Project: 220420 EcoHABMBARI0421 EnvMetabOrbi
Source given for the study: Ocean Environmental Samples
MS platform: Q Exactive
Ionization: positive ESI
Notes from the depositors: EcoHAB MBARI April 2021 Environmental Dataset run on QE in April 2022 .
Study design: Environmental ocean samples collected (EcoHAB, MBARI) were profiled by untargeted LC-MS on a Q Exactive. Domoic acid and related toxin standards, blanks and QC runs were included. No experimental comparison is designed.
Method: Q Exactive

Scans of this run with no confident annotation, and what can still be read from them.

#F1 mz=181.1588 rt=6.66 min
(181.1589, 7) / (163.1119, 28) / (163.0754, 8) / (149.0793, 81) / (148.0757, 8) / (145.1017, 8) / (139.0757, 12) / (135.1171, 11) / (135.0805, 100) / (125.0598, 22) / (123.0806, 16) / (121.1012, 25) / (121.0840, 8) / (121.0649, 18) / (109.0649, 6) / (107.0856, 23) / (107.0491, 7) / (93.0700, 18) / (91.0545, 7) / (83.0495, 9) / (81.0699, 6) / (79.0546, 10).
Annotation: Ion formula C12H21O+; adduct and structure open. Another ion of the same compound would help confirm this. Much of the strong signal is not assigned to this ion.

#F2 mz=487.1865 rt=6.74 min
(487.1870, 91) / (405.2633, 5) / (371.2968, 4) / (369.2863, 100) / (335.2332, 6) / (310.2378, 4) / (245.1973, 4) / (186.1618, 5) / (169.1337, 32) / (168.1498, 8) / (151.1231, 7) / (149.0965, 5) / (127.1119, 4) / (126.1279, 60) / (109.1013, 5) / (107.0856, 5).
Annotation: Fragments with one fitting formula: 169.1337 C9H17N2O+, 168.1498 C9H18N3+, 151.1231 C9H15N2+, 126.1279 C8H16N+, 109.1013 C8H13+, 107.0856 C8H11+. No confident formula. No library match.

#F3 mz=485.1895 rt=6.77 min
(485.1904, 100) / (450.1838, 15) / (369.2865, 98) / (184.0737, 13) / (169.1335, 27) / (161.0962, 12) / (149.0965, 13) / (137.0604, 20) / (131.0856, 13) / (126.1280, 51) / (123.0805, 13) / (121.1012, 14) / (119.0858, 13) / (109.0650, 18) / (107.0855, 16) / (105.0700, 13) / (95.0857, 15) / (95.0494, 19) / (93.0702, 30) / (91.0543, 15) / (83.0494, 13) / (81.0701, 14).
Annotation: Fragments with one fitting formula: 169.1335 C9H17N2O+, 149.0965 C10H13O+, 131.0856 C10H11+, 126.1280 C8H16N+, 123.0805 C8H11O+, 121.1012 C9H13+, 119.0858 C9H11+, 109.0650 C7H9O+, 107.0855 C8H11+, 105.0700 C8H9+, 95.0857 C7H11+, 95.0494 C6H7O+, 93.0702 C7H9+, 91.0543 C7H7+, 83.0494 C5H7O+, 81.0701 C6H9+. Commonly read as 91.0543 (benzyl or tropylium), though other structures fit. No confident formula. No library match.

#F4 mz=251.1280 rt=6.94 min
(251.1271, 100) precursor / (237.1127, 19) C13H17O4+ / (233.1536, 49) / (233.1176, 48) C14H17O3+ / (219.1019, 16) C13H15O3+ / (215.1437, 22) / (209.1172, 30) C12H17O3+ / (205.1227, 24) C13H17O2+ / (195.0524, 18) / (193.0858, 24) C11H13O3+ / (191.1070, 36) C12H15O2+ / (183.0531, 83) / (182.0497, 63) / (173.0963, 20) C12H13O+ / (163.1118, 17) C11H15O+ / (159.1171, 24) C12H15+ / (151.0756, 28) C9H11O2+ / (149.0963, 46) C10H13O+ / (145.1014, 23) C11H13+ / (131.0857, 19) C10H11+ / (125.0234, 16) C6H5O3+ / (107.0856, 20) C8H11+.
Annotation: Ion formula C14H19O4+; adduct and structure open. (p = 1.00)

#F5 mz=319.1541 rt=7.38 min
(319.1536, 100) precursor / (301.1801, 32) / (301.1439, 43) C18H21O4+ / (274.0899, 21) / (273.1489, 18) C17H21O3+ / (259.1329, 28) C16H19O3+ / (255.1381, 19) C17H19O2+ / (227.1426, 20) C16H19O+ / (213.1275, 18) C15H17O+ / (203.1063, 20) C13H15O2+ / (185.1328, 17) C14H17+ / (173.0966, 16) C12H13O+ / (171.1172, 18) C13H15+ / (167.0706, 16) C9H11O3+ / (157.1018, 18) C12H13+ / (155.0704, 20) C8H11O3+ / (151.0751, 17) C9H11O2+ / (139.0755, 57) C8H11O2+ / (119.0857, 17) C9H11+ / (109.0649, 21) C7H9O+ / (95.0492, 19) C6H7O+ / (93.0700, 20) C7H9+.
Annotation: Tentatively Eurycolactone D, CC1CC(=O)C2(C)C1=CC(=O)C1(C)C3C(=O)OC(C3C)C(O)C21 (C18H22O5, [M+H]+). (p = 0.65).
Ranked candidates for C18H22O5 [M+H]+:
  Eurycolactone D, CC1CC(=O)C2(C)C1=CC(=O)C1(C)C3C(=O)OC(C3C)C(O)C21: 0.65
  something else: 0.35

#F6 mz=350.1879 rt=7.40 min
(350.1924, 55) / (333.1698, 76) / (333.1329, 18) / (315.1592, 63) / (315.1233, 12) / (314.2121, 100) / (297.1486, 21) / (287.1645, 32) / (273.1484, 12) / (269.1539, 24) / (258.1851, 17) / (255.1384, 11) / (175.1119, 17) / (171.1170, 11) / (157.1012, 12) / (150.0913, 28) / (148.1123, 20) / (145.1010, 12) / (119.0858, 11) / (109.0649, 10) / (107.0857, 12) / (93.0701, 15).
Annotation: Mass differences fit HCl to 314.2121. Fragments with one fitting formula: 171.1170 C13H15+, 157.1012 C12H13+, 150.0913 C9H12NO+, 148.1123 C10H14N+, 145.1010 C11H13+, 119.0858 C9H11+, 109.0649 C7H9O+, 107.0857 C8H11+, 93.0701 C7H9+. No confident formula. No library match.

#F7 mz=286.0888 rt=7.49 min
(269.1747, 8) / (251.1642, 5) / (250.1124, 100) C11H16N5S+ / (248.0966, 17) / (233.1536, 6) / (231.0700, 8) / (223.1336, 4) / (194.0496, 65) C7H8N5S+ / (182.0496, 28) C6H8N5S+ / (125.0962, 12).
Annotation: C11H17ClN5S+; most likely C11H16ClN5S as [M+H]+. No structure assigned. (p = 0.71)

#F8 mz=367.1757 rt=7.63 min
(350.1673, 15) / (332.1882, 15) / (332.1606, 16) / (235.1330, 73) C14H19O3+ / (183.0655, 34) C9H11O4+ / (171.1017, 56) C9H15O3+ / (153.0551, 18) C8H9O3+ / (151.0755, 17) C9H11O2+ / (139.1119, 41) C9H15O+ / (137.0600, 20) C8H9O2+ / (125.0961, 49) C8H13O+ / (125.0599, 100) C7H9O2+ / (119.0856, 15) C9H11+ / (111.0806, 15) C7H11O+ / (109.1014, 16) C8H13+ / (109.0650, 34) C7H9O+ / (107.0856, 71) C8H11+ / (97.0649, 25) C6H9O+ / (95.0858, 18) C7H11+ / (95.0492, 20) C6H7O+ / (83.0858, 97) C6H11+ / (79.0546, 16) C6H7+.
Annotation: C19H27O7+; most likely C19H26O7 as [M+H]+. No structure assigned. (p = 0.77)

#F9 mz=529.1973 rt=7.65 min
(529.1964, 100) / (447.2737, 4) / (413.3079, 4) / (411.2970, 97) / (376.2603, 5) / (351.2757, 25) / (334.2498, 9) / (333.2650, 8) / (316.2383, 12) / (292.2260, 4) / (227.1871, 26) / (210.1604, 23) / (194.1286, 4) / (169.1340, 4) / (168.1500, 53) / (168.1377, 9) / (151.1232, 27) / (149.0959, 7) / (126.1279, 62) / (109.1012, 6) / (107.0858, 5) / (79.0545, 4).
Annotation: Fragments with one fitting formula: 168.1500 C9H18N3+, 151.1232 C9H15N2+, 149.0959 C10H13O+, 126.1279 C8H16N+, 109.1012 C8H13+, 107.0858 C8H11+. No confident formula. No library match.

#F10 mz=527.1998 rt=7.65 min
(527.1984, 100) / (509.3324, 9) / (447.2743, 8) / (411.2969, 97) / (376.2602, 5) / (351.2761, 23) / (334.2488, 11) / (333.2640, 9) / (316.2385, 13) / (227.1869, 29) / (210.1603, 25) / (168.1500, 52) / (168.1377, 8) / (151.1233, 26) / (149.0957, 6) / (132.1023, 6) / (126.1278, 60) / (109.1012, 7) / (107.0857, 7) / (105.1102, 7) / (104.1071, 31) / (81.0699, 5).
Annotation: Fragments with one fitting formula: 168.1500 C9H18N3+, 151.1233 C9H15N2+, 149.0957 C10H13O+, 132.1023 C6H14NO2+, 126.1278 C8H16N+, 109.1012 C8H13+, 107.0857 C8H11+, 104.1071 C5H14NO+, 81.0699 C6H9+. Commonly read as 104.1071 (choline), though other structures fit. No confident formula. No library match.

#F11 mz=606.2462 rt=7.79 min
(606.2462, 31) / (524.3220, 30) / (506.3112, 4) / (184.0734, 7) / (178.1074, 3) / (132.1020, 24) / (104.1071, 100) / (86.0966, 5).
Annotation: Fragments with one fitting formula: 132.1020 C6H14NO2+, 104.1071 C5H14NO+, 86.0966 C5H12N+. Commonly read as 104.1071 (choline), though other structures fit. No confident formula. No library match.

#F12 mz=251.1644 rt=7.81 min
(251.1641, 94) precursor / (233.1538, 100) C15H21O2+ / (233.1182, 34) / (215.1426, 22) C15H19O+ / (206.1545, 25) / (205.1591, 28) C14H21O+ / (205.1228, 23) C13H17O2+ / (191.1431, 19) C13H19O+ / (191.1067, 66) C12H15O2+ / (177.0909, 24) C11H13O2+ / (173.1329, 19) C13H17+ / (173.0960, 21) C12H13O+ / (163.1121, 19) C11H15O+ / (159.1171, 18) C12H15+ / (149.0968, 20) C10H13O+ / (145.1013, 25) C11H13+ / (135.0801, 18) C9H11O+ / (133.1013, 19) C10H13+ / (131.0858, 20) C10H11+ / (119.0856, 20) C9H11+ / (107.0854, 20) C8H11+ / (95.0492, 28) C6H7O+.
Annotation: C15H23O3+; most likely C15H22O3 as [M+H]+. No structure assigned. (p = 0.89)

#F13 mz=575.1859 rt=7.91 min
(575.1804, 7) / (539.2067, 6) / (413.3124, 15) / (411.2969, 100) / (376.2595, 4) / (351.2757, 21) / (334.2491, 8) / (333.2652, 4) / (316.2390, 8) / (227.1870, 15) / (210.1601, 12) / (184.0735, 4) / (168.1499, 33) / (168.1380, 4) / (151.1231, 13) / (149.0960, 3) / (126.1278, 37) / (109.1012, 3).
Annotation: Fragments with one fitting formula: 168.1499 C9H18N3+, 151.1231 C9H15N2+, 126.1278 C8H16N+. No confident formula. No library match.

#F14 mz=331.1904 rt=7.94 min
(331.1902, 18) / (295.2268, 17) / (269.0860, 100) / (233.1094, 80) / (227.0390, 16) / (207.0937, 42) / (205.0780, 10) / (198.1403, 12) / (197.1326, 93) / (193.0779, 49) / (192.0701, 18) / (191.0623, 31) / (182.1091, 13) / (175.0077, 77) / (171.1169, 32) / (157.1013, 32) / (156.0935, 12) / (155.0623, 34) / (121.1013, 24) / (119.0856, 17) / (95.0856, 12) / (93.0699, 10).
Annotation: Ion formula C20H27O4+; adduct and structure open. A better scan would help confirm this. Much of the strong signal is not assigned to this ion.

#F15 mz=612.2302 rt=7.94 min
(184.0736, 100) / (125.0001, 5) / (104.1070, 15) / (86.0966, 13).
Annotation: Fragments with one fitting formula: 104.1070 C5H14NO+, 86.0966 C5H12N+. Formula candidates: C28H38NO14+ 0.24. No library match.

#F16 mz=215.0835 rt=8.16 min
(215.0852, 28) precursor / (173.0730, 100) C9H14ClO+ / (161.0970, 3) / (157.0416, 6) C8H10ClO+ / (137.0963, 8) C9H13O+ / (119.0859, 4) / (109.1013, 10) C8H13+ / (95.0857, 6) C7H11+ / (93.0702, 4) / (88.9790, 88) C3H2ClO+.
Annotation: C11H16ClO2+; most likely C11H15ClO2 as [M+H]+. No structure assigned. (p = 0.86)

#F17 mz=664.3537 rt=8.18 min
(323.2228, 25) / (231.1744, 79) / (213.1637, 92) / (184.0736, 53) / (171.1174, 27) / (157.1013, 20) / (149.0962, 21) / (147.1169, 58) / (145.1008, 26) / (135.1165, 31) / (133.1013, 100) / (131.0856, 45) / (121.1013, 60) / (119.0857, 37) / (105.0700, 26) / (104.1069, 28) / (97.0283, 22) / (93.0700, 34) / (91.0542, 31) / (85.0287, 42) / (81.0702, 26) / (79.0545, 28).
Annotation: Formula candidates: C31H54NO14+ 0.83. If C31H54NO14+: assigned ions: 323.2228 C19H31O4+, 231.1744 C16H23O+, 213.1637 C16H21+, 171.1174 C13H15+, 157.1013 C12H13+, 149.0962 C10H13O+, 147.1169 C11H15+, 145.1008 C11H13+, 135.1165 C10H15+, 133.1013 C10H13+, 131.0856 C10H11+, 121.1013 C9H13+, 119.0857 C9H11+, 105.0700 C8H9+, 97.0283 C5H5O2+, 93.0700 C7H9+, 91.0542 C7H7+, 85.0287 C4H5O2+, 81.0702 C6H9+, 79.0545 C6H7+. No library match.

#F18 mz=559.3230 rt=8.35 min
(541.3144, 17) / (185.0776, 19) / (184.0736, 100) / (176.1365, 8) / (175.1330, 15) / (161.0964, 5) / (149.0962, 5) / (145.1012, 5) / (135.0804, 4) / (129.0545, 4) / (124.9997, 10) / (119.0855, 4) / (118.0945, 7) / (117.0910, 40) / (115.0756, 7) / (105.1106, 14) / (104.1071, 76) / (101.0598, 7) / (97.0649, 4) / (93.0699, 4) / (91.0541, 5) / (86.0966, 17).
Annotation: Tentatively the lipid LPC 20:5;O (C28H48NO8P, [M+H]+). The selected precursor is its M+1 isotope peak. (p = 0.56)

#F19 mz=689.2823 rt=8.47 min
(657.2592, 14) / (420.1917, 3) / (399.1188, 6) C20H19N2O7+ / (373.1398, 4) C19H21N2O6+ / (339.0972, 9) C18H15N2O5+ / (299.1394, 5) C17H19N2O3+ / (285.1237, 13) C16H17N2O3+ / (284.1160, 7) / (267.1130, 100) C16H15N2O2+ / (254.1055, 18) C15H14N2O2+• / (241.1337, 12) C15H17N2O+ / (239.1180, 9) C15H15N2O+ / (212.1069, 8) C14H14NO+ / (184.0733, 5).
Annotation: Best ion formula, uncertain: C36H41N4O10+. (p = 0.69)

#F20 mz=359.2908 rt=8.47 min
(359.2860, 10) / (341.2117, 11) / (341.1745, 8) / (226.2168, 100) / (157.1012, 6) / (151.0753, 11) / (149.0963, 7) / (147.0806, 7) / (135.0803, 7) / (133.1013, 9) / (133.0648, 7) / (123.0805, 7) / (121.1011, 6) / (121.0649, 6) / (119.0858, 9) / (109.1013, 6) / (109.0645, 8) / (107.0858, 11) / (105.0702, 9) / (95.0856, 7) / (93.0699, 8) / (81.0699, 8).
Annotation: Formula candidates: C19H39N2O4+ 0.63. If right, neutral C19H38N2O4, [M+H]+. If C19H39N2O4+: assigned ions: 226.2168 C14H28NO+, 157.1012 C12H13+, 151.0753 C9H11O2+, 149.0963 C10H13O+, 147.0806 C10H11O+, 135.0803 C9H11O+, 133.1013 C10H13+, 133.0648 C9H9O+, 123.0805 C8H11O+, 121.1011 C9H13+, 121.0649 C8H9O+, 119.0858 C9H11+, 109.1013 C8H13+, 109.0645 C7H9O+, 107.0858 C8H11+, 105.0702 C8H9+, 95.0856 C7H11+, 93.0699 C7H9+, 81.0699 C6H9+. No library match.

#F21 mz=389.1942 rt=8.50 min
(389.1928, 100) precursor / (371.2234, 5) / (371.1828, 10) C20H28NaO5+ / (353.1732, 6) / (151.0754, 7) C9H11O2+ / (149.0962, 8) C10H13O+ / (147.1166, 6) C11H15+ / (147.0803, 6) C10H11O+ / (145.1015, 8) C11H13+ / (135.0806, 6) C9H11O+ / (121.1012, 5) C9H13+ / (121.0646, 5) C8H9O+ / (119.0855, 6) C9H11+ / (109.1013, 6) C8H13+ / (109.0649, 7) C7H9O+ / (107.0855, 6) C8H11+ / (105.0700, 7) C8H9+ / (95.0856, 5) C7H11+ / (95.0493, 7) C6H7O+ / (93.0700, 7) C7H9+ / (91.0541, 6) C7H7+ / (81.0700, 6) C6H9+.
Annotation: Best ion formula, uncertain: C20H30NaO6+. (p = 0.60)

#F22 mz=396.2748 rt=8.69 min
(361.2007, 22) / (169.1013, 21) C13H13+ / (165.0912, 56) C10H13O2+ / (147.0805, 78) C10H11O+ / (145.1012, 24) C11H13+ / (143.0858, 21) C11H11+ / (137.0961, 31) C9H13O+ / (135.0804, 18) C9H11O+ / (133.1011, 27) C10H13+ / (131.0857, 37) C10H11+ / (129.0700, 28) C10H9+ / (121.1012, 23) C9H13+ / (121.0648, 18) C8H9O+ / (119.0856, 100) C9H11+ / (117.0699, 29) C9H9+ / (107.0855, 24) C8H11+ / (105.0700, 49) C8H9+ / (95.0857, 28) C7H11+ / (93.0700, 51) C7H9+ / (91.0543, 67) C7H7+ / (81.0701, 40) C6H9+ / (79.0545, 38) C6H7+.
Annotation: C22H38NO5+; most likely C22H34O5 as [M+NH4]+. No structure assigned. (p = 0.90)
